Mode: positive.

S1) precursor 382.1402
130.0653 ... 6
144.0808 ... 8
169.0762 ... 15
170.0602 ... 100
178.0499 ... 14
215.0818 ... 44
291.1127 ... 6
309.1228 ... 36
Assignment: Ion C20H20N3O5+, likely [M+H]+ of C20H19N3O5; structure open. Confidence 0.76. Observed at 3.0 min.
Peak assignments: 130.0653: C9H8N+; 144.0808: C10H10N+; 169.0762: C11H9N2+; 170.0602: C11H8NO+; 178.0499: C9H8NO3+; 215.0818: C12H11N2O2+ (C8H9NO3 lost); 291.1127: C18H15N2O2+ (C2H5NO3 lost); 309.1228: C18H17N2O3+ (C2H3NO2 lost)

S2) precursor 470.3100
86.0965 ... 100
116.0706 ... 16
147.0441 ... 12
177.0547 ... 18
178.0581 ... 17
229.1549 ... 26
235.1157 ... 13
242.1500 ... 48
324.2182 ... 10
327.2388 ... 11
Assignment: Low-mass fragments fit 116.0706 C5H10NO2+, 86.0965 C5H12N+. Observed at 2.6 min.

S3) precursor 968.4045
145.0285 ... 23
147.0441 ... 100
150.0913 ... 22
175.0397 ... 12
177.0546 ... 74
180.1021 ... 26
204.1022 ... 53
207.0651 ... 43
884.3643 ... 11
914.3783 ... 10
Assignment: Ion C48H62N3O18+, likely [2M+NH4]+ of C24H29NO9; structure open. Another ion of the same compound would help confirm this. Confidence 0.76. Observed at 2.7 min.
Peak assignments: 145.0285: C9H5O2+; 147.0441: C9H7O2+; 150.0913: C9H12NO+; 175.0397: C10H7O3+; 177.0546: C10H9O3+; 180.1021: C10H14NO2+; 204.1022: C12H14NO2+; 207.0651: C11H11O4+; 884.3643: C47H54N3O14+ (CH8O4 lost); 914.3783: C46H60NO18+ (C2H2N2 lost)

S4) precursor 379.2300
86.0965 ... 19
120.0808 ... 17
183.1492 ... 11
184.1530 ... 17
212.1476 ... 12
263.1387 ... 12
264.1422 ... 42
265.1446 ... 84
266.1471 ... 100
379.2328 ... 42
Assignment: Low-mass fragments fit 120.0808 C8H10N+, 86.0965 C5H12N+. Observed at 2.6 min.

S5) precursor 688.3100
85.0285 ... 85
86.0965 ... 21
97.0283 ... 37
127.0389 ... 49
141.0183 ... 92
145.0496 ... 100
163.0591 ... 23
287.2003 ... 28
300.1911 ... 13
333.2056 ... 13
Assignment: Low-mass fragments fit 86.0965 C5H12N+, 85.0285 C4H5O2+. Observed at 3.1 min.

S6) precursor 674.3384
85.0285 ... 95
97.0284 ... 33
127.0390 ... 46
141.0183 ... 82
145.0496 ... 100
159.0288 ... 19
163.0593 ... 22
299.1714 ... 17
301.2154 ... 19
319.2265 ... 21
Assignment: Ion C32H52NO14+, likely [M+NH4]+ of C32H48O14; structure open. Confidence 0.78. Observed at 3.1 min.
Peak assignments: 85.0285: C4H5O2+; 97.0284: C5H5O2+; 127.0390: C6H7O3+; 141.0183: C6H5O4+; 145.0496: C6H9O4+; 159.0288: C6H7O5+; 163.0593: C6H11O5+; 299.1714: C12H27O8+; 301.2154: C20H29O2+; 319.2265: C20H31O3+

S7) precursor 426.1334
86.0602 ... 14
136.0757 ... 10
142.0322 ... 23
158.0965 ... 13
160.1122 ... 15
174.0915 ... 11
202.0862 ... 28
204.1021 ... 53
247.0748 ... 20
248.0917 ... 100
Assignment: Ion formula probably C18H24N3O7S+. Confidence 0.61. Observed at 2.5 min.
Peak assignments: 86.0602: C4H8NO+; 136.0757: C8H10NO+; 142.0322: C6H8NOS+; 158.0965: C11H12N+; 160.1122: C11H14N+; 174.0915: C11H12NO+; 202.0862: C12H12NO2+; 204.1021: C12H14NO2+; 248.0917: C13H14NO4+ (C5H10N2O3S lost)
Candidates for C18H23N3O7S [M+H]+, with the chance of each: O=C(O)CNC(=O)C(CS)NC(=O)CCC(NC(=O)Cc1ccccc1)C(=O)O 30%; O=C(O)CNC(=O)C(CS)NC(=O)CCC(NCC(=O)c1ccccc1)C(=O)O 15%; not listed 55%

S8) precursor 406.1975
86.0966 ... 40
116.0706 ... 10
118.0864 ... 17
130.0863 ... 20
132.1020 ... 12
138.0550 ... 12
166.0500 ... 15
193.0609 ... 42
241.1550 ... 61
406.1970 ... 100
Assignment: Ion C20H28N3O6+, likely [M+H]+ of C20H27N3O6; structure open. Confidence 0.85. Observed at 2.8 min.
Peak assignments: 86.0966: C5H12N+; 116.0706: C5H10NO2+; 118.0864: C5H12NO2+; 130.0863: C6H12NO2+; 132.1020: C6H14NO2+; 138.0550: C7H8NO2+; 166.0500: C8H8NO3+; 193.0609: C9H9N2O3+; 241.1550: C12H21N2O3+ (C8H7NO3 lost); 406.1970: C20H28N3O6+ precursor

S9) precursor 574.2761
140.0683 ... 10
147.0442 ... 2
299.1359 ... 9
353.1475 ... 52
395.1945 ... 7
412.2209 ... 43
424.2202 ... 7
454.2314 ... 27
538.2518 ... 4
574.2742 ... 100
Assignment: Candidate ion formulas, none certain: C25H46NNaO10P+ 0.13. Observed at 2.9 min.

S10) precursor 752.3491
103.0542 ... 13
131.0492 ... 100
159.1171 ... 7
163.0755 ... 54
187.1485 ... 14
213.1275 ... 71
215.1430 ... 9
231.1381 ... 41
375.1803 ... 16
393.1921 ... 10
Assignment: Candidate ion formulas, none certain: C37H54NO15+ 0.56. If right, neutral C37H50O15, [M+NH4]+. Under C37H54NO15+: main product ions: 393.1921 C21H29O7+, 375.1803 C21H27O6+, 231.1381 C15H19O2+, 215.1430 C15H19O+, 213.1275 C15H17O+, 187.1485 C14H19+, 163.0755 C10H11O2+, 159.1171 C12H15+, 131.0492 C9H7O+, 103.0542 C8H7+. Observed at 3.4 min.

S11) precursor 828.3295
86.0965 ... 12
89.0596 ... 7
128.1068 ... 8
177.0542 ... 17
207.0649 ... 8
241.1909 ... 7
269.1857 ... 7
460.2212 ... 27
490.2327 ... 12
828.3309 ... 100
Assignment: Ion C42H51N3NaO13+, likely [M+Na]+ of C42H51N3O13; structure open. Another ion of the same compound would help confirm this. Confidence 0.85. Observed at 2.8 min.
Peak assignments: 86.0965: C5H12N+; 89.0596: C4H9O2+; 128.1068: C7H14NO+; 177.0542: C10H9O3+; 207.0649: C11H11O4+; 241.1909: C13H25N2O2+; 269.1857: C14H25N2O3+; 828.3309: C42H51N3NaO13+ precursor

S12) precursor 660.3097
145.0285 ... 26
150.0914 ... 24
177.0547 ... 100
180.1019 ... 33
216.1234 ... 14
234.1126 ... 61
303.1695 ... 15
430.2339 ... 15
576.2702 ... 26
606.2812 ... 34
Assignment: Ion C33H46N3O11+, likely [M+H]+ of C33H45N3O11; structure open. Confidence 0.75. Observed at 2.5 min.
Peak assignments: 145.0285: C9H5O2+; 150.0914: C9H12NO+; 177.0547: C10H9O3+; 180.1019: C10H14NO2+; 216.1234: C10H18NO4+; 234.1126: C13H16NO3+; 303.1695: C17H23N2O3+; 430.2339: C23H32N3O5+; 576.2702: C32H38N3O7+ (CH8O4 lost); 606.2812: C33H40N3O8+ (3 H2O lost)
Candidates for C33H45N3O11 [M+H]+, with the chance of each: COc1cc(C=CC(=O)NCCCN(CCCCNCC(=O)C(O)C(O)C(O)CO)C(=O)C=Cc2ccc(O)c(OC)c2)ccc1O (in silico) 13%; not listed 87%

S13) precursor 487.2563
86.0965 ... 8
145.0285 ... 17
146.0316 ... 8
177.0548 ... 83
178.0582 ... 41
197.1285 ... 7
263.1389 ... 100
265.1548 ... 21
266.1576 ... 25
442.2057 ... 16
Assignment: Ion C25H35N4O6+, likely [M+H]+ of C25H34N4O6; structure open. Confidence 0.79. Observed at 3.2 min.
Peak assignments: 86.0965: C5H12N+; 145.0285: C9H5O2+; 177.0548: C10H9O3+; 197.1285: C10H17N2O2+; 263.1389: C14H19N2O3+; 265.1548: C14H21N2O3+

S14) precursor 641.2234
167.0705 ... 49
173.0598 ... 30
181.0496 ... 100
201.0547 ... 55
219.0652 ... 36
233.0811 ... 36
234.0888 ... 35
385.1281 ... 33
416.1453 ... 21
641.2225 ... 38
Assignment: Ion C33H37O13+, likely [M+H]+ of C33H36O13; structure open. Confidence 0.78. Observed at 3.3 min.
Peak assignments: 167.0705: C9H11O3+; 173.0598: C11H9O2+; 181.0496: C9H9O4+; 201.0547: C12H9O3+; 219.0652: C12H11O4+; 233.0811: C13H13O4+; 234.0888: C13H14O4+•; 385.1281: C21H21O7+; 416.1453: C22H24O8+•; 641.2225: C33H37O13+ precursor

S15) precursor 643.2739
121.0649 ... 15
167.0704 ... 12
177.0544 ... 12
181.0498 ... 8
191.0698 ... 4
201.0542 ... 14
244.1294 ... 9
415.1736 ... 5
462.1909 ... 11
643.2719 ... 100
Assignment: Low-mass fragments fit 121.0649 C8H9O+. Candidate ion formulas, none certain: C32H44NaO12+ 0.08. Observed at 3.5 min.

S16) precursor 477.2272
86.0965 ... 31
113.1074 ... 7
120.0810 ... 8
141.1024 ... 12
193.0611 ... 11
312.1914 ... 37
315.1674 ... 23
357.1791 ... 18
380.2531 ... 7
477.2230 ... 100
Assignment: Low-mass fragments fit 141.1024 C7H13N2O+, 120.0810 C8H10N+, 113.1074 C6H13N2+, 86.0965 C5H12N+. Observed at 2.8 min.

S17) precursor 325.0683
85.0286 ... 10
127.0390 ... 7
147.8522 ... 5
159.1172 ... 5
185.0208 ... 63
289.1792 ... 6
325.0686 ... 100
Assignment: Ion formula probably C16H14NaO6+. Confidence 0.85. Observed at 3.5 min.
Peak assignments: 85.0286: C4H5O2+; 127.0390: C6H7O3+ (C10H7NaO3 lost); 185.0208: C9H6NaO3+ (C7H8O3 lost); 325.0686: C16H14NaO6+ precursor

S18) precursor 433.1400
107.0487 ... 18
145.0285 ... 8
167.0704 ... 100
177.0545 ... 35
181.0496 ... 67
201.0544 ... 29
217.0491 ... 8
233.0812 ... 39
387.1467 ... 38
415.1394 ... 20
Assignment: Candidate ion formulas, none certain: C24H21N2O6+ 0.35. Observed at 3.0 min.

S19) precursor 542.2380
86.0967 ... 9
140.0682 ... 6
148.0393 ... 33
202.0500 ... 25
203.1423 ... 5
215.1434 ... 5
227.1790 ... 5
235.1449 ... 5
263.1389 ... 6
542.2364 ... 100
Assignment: [M+H]+ of C29H35NO9; best candidate, uncertain: 7-deacetylpyripyropene A, CC(=O)OCC1(C)C(OC(C)=O)CCC2(C)C1CC(O)C1(C)Oc3cc(-c4cccnc4)oc(=O)c3C(O)C21. Confidence 0.52. Observed at 3.4 min.
Peak assignments: 86.0967: C5H12N+; 148.0393: C8H6NO2+; 202.0500: C11H8NO3+; 203.1423: C14H19O+; 215.1434: C15H19O+; 227.1790: C17H23+; 542.2364: C29H36NO9+ precursor
Candidates for C29H35NO9 [M+H]+, with the chance of each: 7-deacetylpyripyropene A, CC(=O)OCC1(C)C(OC(C)=O)CCC2(C)C1CC(O)C1(C)Oc3cc(-c4cccnc4)oc(=O)c3C(O)C21 52%; 11-deacetyl pyripyropene A, CC(=O)OC1CCC2(C)C(CC(OC(C)=O)C3(C)Oc4cc(-c5cccnc5)oc(=O)c4C(O)C23)C1(C)CO 21%; 1-deacetylpyripyropene A, CC(=O)OCC1(C)C(O)CCC2(C)C1CC(OC(C)=O)C1(C)Oc3cc(-c4cccnc4)oc(=O)c3C(O)C21 15%; not listed 12%

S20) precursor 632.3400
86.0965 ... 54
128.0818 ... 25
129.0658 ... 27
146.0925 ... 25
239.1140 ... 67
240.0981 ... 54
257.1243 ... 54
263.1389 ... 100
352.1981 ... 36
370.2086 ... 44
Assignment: Ion C30H46N7O8+, likely [M+H]+ of C30H45N7O8; structure open. Confidence 0.83. Observed at 2.6 min.
Peak assignments: 86.0965: C5H12N+; 128.0818: C5H10N3O+; 129.0658: C5H9N2O2+; 146.0925: C5H12N3O2+; 239.1140: C10H15N4O3+; 263.1389: C14H19N2O3+; 370.2086: C16H28N5O5+

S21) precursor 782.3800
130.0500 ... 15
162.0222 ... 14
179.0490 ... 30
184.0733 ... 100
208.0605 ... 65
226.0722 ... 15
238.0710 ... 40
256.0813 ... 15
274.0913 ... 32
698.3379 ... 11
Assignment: Low-mass fragments fit 130.0500 C5H8NO3+. Observed at 3.7 min.

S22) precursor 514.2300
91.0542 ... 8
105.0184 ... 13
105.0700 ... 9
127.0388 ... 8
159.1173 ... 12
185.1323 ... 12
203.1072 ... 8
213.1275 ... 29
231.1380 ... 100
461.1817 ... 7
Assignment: Ion C24H36NO11+, likely [M+NH4]+ of C24H32O11; structure open. Confidence 0.76. Observed at 3.5 min.
Peak assignments: 91.0542: C7H7+; 105.0184: C3H5O4+; 105.0700: C8H9+; 127.0388: C6H7O3+; 159.1173: C12H15+; 185.1323: C14H17+; 203.1072: C13H15O2+; 213.1275: C15H17O+; 231.1380: C15H19O2+; 461.1817: C24H29O9+ (2 H2O + NH3 lost)

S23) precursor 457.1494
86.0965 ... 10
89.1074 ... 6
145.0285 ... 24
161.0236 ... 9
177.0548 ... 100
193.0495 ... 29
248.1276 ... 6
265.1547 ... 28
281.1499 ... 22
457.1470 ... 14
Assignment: Low-mass fragments fit 89.1074 C4H13N2+, 86.0965 C5H12N+. Observed at 2.9 min.

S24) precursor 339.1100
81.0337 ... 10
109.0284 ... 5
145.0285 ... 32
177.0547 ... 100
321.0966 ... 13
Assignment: Tentatively HY-N2723, COc1cc(C=CC(=O)OCC2OC(O)C(O)C(O)C2O)ccc1O or a related isomer (C16H20O9, [M+H-H2O]+). Confidence 0.51. Observed at 3.0 min.
Peak assignments: 81.0337: C5H5O+; 109.0284: C6H5O2+; 145.0285: C9H5O2+ (C7H14O6 lost); 177.0547: C10H9O3+ (C6H10O5 lost); 321.0966: C16H17O7+ (H2O lost)
Candidates for C16H20O9 [M+H-H2O]+, with the chance of each: HY-N2723, COc1cc(C=CC(=O)OCC2OC(O)C(O)C(O)C2O)ccc1O 19%; Feruloyl Hexoside, COc1cc(C=CC(=O)OC2OC(CO)C(O)C(O)C2O)ccc1O 14%; not listed 67%

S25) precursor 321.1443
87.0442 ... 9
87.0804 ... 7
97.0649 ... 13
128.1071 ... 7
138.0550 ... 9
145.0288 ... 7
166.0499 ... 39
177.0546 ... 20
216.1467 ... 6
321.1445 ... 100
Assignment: Candidate ion formulas, none certain: C16H21N2O5+ 0.68. If right, neutral C16H20N2O5, [M+H]+. Under C16H21N2O5+: fragment formulas: 177.0546 C10H9O3+, 166.0499 C8H8NO3+, 145.0288 C9H5O2+, 138.0550 C7H8NO2+, 128.1071 C7H14NO+, 97.0649 C6H9O+, 87.0804 C5H11O+, 87.0442 C4H7O2+. Observed at 3.2 min.

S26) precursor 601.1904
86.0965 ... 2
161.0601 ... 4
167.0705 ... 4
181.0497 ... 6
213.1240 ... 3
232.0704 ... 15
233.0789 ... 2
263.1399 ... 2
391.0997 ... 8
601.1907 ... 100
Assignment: Low-mass fragments fit 86.0965 C5H12N+. Observed at 2.9 min.

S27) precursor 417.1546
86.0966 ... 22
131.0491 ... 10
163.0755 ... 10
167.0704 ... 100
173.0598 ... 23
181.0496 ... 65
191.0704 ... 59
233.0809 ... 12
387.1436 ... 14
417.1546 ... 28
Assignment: Precursor loses CH2O to 387.1436. Low-mass fragments fit 86.0966 C5H12N+. Observed at 3.4 min.

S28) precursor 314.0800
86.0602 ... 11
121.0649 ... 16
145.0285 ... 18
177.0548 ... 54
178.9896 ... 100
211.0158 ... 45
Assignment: Low-mass fragments fit 121.0649 C8H9O+, 86.0602 C4H8NO+. Candidate ion formulas, none certain: C13H17NO6P+ 0.19. Observed at 2.9 min.

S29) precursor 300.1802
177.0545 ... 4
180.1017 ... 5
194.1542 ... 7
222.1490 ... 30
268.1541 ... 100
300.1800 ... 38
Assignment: Ion formula probably C15H26NO5+. Confidence 0.61. Observed at 3.0 min.
Peak assignments: 180.1017: C10H14NO2+ (C5H12O3 lost); 194.1542: C12H20NO+ (C3H6O4 lost); 222.1490: C13H20NO2+ (C2H6O3 lost); 268.1541: C14H22NO4+ (CH4O lost); 300.1800: C15H26NO5+ precursor

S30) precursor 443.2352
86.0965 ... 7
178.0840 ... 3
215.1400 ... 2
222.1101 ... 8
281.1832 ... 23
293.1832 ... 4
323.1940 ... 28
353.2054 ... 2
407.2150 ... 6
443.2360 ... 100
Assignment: Precursor loses 2 H2O to 407.2150, C6H10O5 to 281.1832. Low-mass fragments fit 86.0965 C5H12N+. Observed at 2.5 min.

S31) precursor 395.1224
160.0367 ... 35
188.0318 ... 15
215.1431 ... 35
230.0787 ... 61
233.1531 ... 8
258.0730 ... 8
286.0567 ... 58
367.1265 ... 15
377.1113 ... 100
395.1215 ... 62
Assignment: Precursor loses H2O to 377.1113, CO to 367.1265. Candidate ion formulas, none certain: C14H24N2O9P+ 0.42. Observed at 3.3 min.

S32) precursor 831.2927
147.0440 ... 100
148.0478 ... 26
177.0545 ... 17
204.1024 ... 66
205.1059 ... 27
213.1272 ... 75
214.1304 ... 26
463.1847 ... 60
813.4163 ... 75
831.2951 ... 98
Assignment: Ion formula probably C41H48N2NaO15+. Another ion of the same compound would help confirm this. Confidence 0.75. Observed at 3.4 min.
Peak assignments: 147.0440: C9H7O2+; 177.0545: C10H9O3+; 204.1024: C12H14NO2+; 213.1272: C15H17O+; 831.2951: C41H48N2NaO15+ precursor

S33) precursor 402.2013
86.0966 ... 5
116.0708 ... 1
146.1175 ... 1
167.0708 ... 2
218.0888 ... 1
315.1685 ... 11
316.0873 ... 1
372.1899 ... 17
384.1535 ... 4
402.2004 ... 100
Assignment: Ion formula probably C19H29N3NaO5+. Confidence 0.66. Observed at 2.9 min.
Peak assignments: 86.0966: C5H12N+; 116.0708: C5H10NO2+; 146.1175: C7H16NO2+; 167.0708: C9H11O3+; 315.1685: C16H24N2NaO3+ (C3H5NO2 lost); 372.1899: C18H27N3NaO4+ (CH2O lost); 402.2004: C19H29N3NaO5+ precursor

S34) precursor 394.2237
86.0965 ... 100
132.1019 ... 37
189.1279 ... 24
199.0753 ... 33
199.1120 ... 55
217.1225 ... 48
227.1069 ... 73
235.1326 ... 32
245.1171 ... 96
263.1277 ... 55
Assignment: Ion C21H32NO6+, likely [M+H]+ of C21H31NO6; structure open. Confidence 0.85. Observed at 3.1 min.
Peak assignments: 86.0965: C5H12N+; 132.1019: C6H14NO2+; 189.1279: C13H17O+; 199.0753: C13H11O2+ (C8H21NO4 lost); 199.1120: C14H15O+ (C7H17NO5 lost); 217.1225: C14H17O2+ (C7H15NO4 lost); 235.1326: C14H19O3+ (C7H13NO3 lost); 245.1171: C15H17O3+ (C6H15NO3 lost); 263.1277: C15H19O4+ (C6H13NO2 lost)

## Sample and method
Source: Zea mays, Bacillus subtilis
Instrument: Q-Exactive
Preparation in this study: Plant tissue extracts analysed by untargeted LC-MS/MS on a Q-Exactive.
Time: time point T4
Material: seed
Data set: Corn Time Laps II
Tags: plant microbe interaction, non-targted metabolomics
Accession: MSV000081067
